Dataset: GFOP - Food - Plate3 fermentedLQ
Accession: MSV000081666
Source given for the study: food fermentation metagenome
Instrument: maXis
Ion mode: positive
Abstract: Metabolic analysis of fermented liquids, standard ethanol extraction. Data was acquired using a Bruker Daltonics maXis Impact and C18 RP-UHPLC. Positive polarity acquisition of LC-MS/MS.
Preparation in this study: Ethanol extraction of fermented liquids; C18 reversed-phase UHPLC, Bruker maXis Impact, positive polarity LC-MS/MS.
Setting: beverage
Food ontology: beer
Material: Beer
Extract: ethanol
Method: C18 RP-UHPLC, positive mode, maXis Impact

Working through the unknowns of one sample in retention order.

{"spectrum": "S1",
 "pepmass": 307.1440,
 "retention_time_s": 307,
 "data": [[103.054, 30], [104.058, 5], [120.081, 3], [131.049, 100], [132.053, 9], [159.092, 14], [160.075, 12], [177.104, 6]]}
[M+H]+ of C19H18N2O2; best candidate, uncertain: N-[2-(5-hydroxy-1H-indol-3-yl)ethyl]-3-phenylprop-2-enamide, O=C(C=Cc1ccccc1)NCCc1c[nH]c2ccc(O)cc12.
Annotated peaks: 160.075 C10H10NO+ | 159.092 C10H11N2+ | 131.049 C9H7O+ | 103.054 C8H7+
Structure candidates for C19H18N2O2 [M+H]+, most likely first: 61% N-[2-(5-hydroxy-1H-indol-3-yl)ethyl]-3-phenylprop-2-enamide, O=C(C=Cc1ccccc1)NCCc1c[nH]c2ccc(O)cc12 | 39% something else

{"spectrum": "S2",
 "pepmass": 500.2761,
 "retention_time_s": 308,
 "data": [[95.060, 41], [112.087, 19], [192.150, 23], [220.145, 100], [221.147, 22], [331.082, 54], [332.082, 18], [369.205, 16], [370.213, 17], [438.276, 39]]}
Fragments with one fitting formula: 95.060 C5H7N2+.

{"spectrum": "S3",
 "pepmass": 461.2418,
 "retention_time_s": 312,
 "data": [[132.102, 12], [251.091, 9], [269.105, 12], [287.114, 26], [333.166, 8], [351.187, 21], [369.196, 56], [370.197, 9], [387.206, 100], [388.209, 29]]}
Fragments with one fitting formula: 132.102 C6H14NO2+.

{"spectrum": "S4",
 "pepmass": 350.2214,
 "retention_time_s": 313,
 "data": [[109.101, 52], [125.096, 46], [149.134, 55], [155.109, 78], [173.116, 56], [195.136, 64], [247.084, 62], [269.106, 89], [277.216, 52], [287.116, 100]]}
Fragments with one fitting formula: 125.096 C8H13O+, 109.101 C8H13+.

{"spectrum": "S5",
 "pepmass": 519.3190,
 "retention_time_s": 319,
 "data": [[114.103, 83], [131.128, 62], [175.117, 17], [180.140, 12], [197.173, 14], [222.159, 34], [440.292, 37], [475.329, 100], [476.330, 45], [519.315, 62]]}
Mass differences fit CO2 to 475.329. Fragments with one fitting formula: 131.128 C5H15N4+.

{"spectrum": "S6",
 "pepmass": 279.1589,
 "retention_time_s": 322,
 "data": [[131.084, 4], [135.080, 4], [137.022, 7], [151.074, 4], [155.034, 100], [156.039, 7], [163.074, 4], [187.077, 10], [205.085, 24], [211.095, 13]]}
Likely CC(C)=CCC1=C(O)C(O)(CC=C(C)C)C(=O)CC1=O (C16H22O4, [M+H]+).
Annotated peaks: 205.085 C12H13O3+ (C4H10O lost) | 163.074 C10H11O2+ | 155.034 C7H7O4+ | 137.022 C7H5O3+ | 135.080 C9H11O+
Structure candidates for C16H22O4 [M+H]+, most likely first: 73% CC(C)=CCC1=C(O)C(O)(CC=C(C)C)C(=O)CC1=O | 27% something else

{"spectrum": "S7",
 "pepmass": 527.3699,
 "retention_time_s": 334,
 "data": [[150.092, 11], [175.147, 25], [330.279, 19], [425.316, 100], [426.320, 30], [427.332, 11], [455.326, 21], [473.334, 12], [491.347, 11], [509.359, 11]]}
Ion C28H51N2O7+, likely [M+H]+ of C28H50N2O7; structure open.
Annotated peaks: 509.359 C28H49N2O6+ (H2O lost) | 491.347 C28H47N2O5+ (2 H2O lost) | 455.326 C28H43N2O3+ (H8O4 lost) | 427.332 C27H43N2O2+ | 425.316 C27H41N2O2+ | 330.279 C22H36NO+ | 175.147 C13H19+ | 150.092 C9H12NO+

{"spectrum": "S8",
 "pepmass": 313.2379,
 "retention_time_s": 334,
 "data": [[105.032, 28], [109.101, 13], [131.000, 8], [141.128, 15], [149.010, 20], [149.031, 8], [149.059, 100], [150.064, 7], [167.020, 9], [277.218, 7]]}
Tentative composition C18H33O4+. This spectrum alone may not be enough to confirm it.
Annotated peaks: 149.059 C9H9O2+ | 141.128 C9H17O+ | 109.101 C8H13+

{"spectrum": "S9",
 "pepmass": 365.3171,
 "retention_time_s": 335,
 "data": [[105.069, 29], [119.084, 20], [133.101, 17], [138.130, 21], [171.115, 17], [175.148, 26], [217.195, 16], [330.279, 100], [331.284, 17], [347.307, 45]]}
Mass differences fit H2O to 347.307, H2O + NH3 to 330.279. Fragments with one fitting formula: 133.101 C10H13+, 105.069 C8H9+.

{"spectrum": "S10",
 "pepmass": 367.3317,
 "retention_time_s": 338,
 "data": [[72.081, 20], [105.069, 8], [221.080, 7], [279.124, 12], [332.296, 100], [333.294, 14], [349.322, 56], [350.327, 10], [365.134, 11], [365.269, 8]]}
Tentative composition C22H43N2O2+. This spectrum alone may not be enough to confirm it.

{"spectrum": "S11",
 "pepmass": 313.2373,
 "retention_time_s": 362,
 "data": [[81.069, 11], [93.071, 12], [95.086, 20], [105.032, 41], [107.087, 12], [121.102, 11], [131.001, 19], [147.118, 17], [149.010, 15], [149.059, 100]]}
Tentative composition C18H33O4+. This spectrum alone may not be enough to confirm it.
Annotated peaks: 149.059 C9H9O2+ | 105.032 C7H5O+ | 95.086 C7H11+ | 81.069 C6H9+

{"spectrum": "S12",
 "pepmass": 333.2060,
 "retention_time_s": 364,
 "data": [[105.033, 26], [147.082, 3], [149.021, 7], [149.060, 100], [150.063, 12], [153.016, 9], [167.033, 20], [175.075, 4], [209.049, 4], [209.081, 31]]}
Ion C20H29O4+, likely [M+H]+ of C20H28O4; structure open.
Annotated peaks: 209.081 C11H13O4+ | 167.033 C8H7O4+ | 149.060 C9H9O2+ | 105.033 C7H5O+
Structure candidates for C20H28O4 [M+H]+, most likely first: 18% Hulupone, CC(C)=CCC1(CC=C(C)C)C(=O)C(O)=C(C(=O)CC(C)C)C1=O | 82% something else

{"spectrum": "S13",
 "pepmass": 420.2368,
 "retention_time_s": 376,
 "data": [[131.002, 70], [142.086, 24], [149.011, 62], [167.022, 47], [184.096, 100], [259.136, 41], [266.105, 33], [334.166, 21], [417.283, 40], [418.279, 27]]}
Fragments with one fitting formula: 142.086 C7H12NO2+.

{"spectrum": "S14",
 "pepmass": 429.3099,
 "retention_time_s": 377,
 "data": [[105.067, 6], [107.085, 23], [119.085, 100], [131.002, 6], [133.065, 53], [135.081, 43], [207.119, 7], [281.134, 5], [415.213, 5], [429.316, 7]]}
Fragments with one fitting formula: 135.081 C9H11O+, 119.085 C9H11+, 107.085 C8H11+. Formula candidates: C26H41N2O3+ 0.29; C22H47NaO4P+ 0.10.

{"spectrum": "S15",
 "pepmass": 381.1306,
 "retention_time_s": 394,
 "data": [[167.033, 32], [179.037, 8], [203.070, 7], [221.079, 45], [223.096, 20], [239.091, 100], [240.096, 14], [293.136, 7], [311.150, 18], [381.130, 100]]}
Likely Triethylene glycol dibenzoate, O=C(OCCOCCOCCOC(=O)c1ccccc1)c1ccccc1 (C20H22O6, [M+Na]+). Another ion of the same compound would help confirm this.
Annotated peaks: 381.130 C20H22NaO6+ (precursor) | 239.091 C12H15O5+ | 223.096 C12H15O4+ (piece *COCCOCCOC(=O)c1ccccc1) | 221.079 C12H13O4+ | 203.070 C12H11O3+ | 167.033 C8H7O4+

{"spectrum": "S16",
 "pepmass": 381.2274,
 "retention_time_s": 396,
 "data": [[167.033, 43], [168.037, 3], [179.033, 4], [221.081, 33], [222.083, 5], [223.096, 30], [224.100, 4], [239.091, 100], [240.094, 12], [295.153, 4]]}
Ion C21H33O6+, likely [M+H]+ of C21H32O6; structure open.
Annotated peaks: 239.091 C12H15O5+ | 223.096 C12H15O4+ | 221.081 C12H13O4+ | 179.033 C9H7O4+ | 167.033 C8H7O4+

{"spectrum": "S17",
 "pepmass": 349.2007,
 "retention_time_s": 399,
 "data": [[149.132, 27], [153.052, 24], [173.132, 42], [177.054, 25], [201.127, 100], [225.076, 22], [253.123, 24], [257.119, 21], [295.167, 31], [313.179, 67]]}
[M+H]+ of C20H28O5; best candidate, uncertain: Isocohumulone, CC(C)=CCC(=O)C1(O)C(O)=C(C(=O)C(C)C)C(=O)C1CC=C(C)C.
Annotated peaks: 313.179 C20H25O3+ (2 H2O lost) | 295.167 C20H23O2+ (3 H2O lost) | 253.123 C17H17O2+ (C3H12O3 lost) | 225.076 C11H13O5+ | 201.127 C14H17O+ | 177.054 C10H9O3+ | 173.132 C13H17+ | 149.132 C11H17+
Structure candidates for C20H28O5 [M+H]+, most likely first: 55% Isocohumulone, CC(C)=CCC(=O)C1(O)C(O)=C(C(=O)C(C)C)C(=O)C1CC=C(C)C | 8% CC(C)=CCC12CC(C(C)(C)O)C(C(=O)C(C(=O)C(C)C)=C1O)C2=O | 37% something else

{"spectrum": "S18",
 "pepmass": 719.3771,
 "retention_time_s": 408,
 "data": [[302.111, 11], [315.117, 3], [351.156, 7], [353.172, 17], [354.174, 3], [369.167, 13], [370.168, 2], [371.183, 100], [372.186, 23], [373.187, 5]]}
Tentative composition C40H56NaO10+. Likely class: Prenol lipids.
Annotated peaks: 369.167 C20H26NaO5+ | 353.172 C20H26NaO4+ | 351.156 C20H24NaO4+ | 302.111 C15H19NaO5+•

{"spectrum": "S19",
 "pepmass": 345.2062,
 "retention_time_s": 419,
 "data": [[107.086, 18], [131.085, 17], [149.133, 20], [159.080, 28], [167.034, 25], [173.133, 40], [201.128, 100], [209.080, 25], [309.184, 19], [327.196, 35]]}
Ion C21H29O4+, likely [M+H]+ of C21H28O4; structure open.
Annotated peaks: 309.184 C21H25O2+ (2 H2O lost) | 209.080 C11H13O4+ | 173.133 C13H17+ | 167.034 C8H7O4+ | 159.080 C11H11O+ | 149.133 C11H17+ | 131.085 C10H11+ | 107.086 C8H11+

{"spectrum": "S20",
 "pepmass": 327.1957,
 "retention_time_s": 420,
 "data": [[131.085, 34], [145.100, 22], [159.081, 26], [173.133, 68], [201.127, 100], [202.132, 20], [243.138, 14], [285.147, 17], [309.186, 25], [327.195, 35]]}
Ion C21H27O3+, likely [M+H]+ of C21H26O3; structure open.
Annotated peaks: 327.195 C21H27O3+ (precursor) | 285.147 C18H21O3+ (C3H6 lost) | 243.138 C16H19O2+ (C5H8O lost) | 201.127 C14H17O+ | 173.133 C13H17+ | 159.081 C11H11O+ | 131.085 C10H11+

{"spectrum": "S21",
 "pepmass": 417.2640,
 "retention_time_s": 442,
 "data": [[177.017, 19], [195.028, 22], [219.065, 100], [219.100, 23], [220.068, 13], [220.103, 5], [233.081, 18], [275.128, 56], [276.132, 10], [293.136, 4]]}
Ion C25H37O5+, likely [M+H]+ of C25H36O5; structure open.
Annotated peaks: 275.128 C16H19O4+ | 233.081 C13H13O4+ | 219.065 C12H11O4+ | 195.028 C9H7O5+ | 177.017 C9H5O4+

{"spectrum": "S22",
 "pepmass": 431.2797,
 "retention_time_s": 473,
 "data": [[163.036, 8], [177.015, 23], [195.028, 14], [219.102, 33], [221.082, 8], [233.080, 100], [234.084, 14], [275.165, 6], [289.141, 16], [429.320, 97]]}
Tentative composition C26H39O5+. A better scan would help confirm this.

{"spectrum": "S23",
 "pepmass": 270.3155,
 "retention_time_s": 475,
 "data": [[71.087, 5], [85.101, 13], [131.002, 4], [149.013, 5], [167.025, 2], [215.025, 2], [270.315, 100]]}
Composition C18H40N+; not identified further.

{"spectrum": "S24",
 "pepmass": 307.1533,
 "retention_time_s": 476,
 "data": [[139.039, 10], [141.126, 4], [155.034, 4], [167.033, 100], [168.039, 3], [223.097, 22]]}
Tentative composition C17H23O5+.
Annotated peaks: 167.033 C8H7O4+ | 139.039 C7H7O3+

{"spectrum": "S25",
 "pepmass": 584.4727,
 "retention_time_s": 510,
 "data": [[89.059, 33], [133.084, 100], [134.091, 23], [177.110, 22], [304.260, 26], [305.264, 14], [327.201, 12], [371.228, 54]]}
Tentative composition C30H66NO9+. This spectrum alone may not be enough to confirm it.

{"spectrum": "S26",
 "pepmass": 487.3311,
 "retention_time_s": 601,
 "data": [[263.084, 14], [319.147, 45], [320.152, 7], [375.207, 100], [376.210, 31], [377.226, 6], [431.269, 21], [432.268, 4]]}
Tentative composition C30H48O3P+. A better scan would help confirm this.
Annotated peaks: 431.269 C26H40O3P+ (C4H8 lost) | 375.207 C22H32O3P+
Structure candidates for C30H47O3P [M+H]+, most likely first: 8% CCP(=O)(Oc1ccc(C(C)(C)C)cc1C(C)(C)C)Oc1ccc(C(C)(C)C)cc1C(C)(C)C (in silico) | 4% bis(2,4-ditert-butylphenyl) ethyl phosphite, CCOP(Oc1ccc(C(C)(C)C)cc1C(C)(C)C)Oc1ccc(C(C)(C)C)cc1C(C)(C)C | 88% something else

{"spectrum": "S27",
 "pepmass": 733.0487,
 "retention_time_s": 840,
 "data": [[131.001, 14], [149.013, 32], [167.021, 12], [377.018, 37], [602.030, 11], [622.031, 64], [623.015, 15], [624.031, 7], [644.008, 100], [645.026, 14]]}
Formula candidates: C17H27N4O24P2+ 0.20.
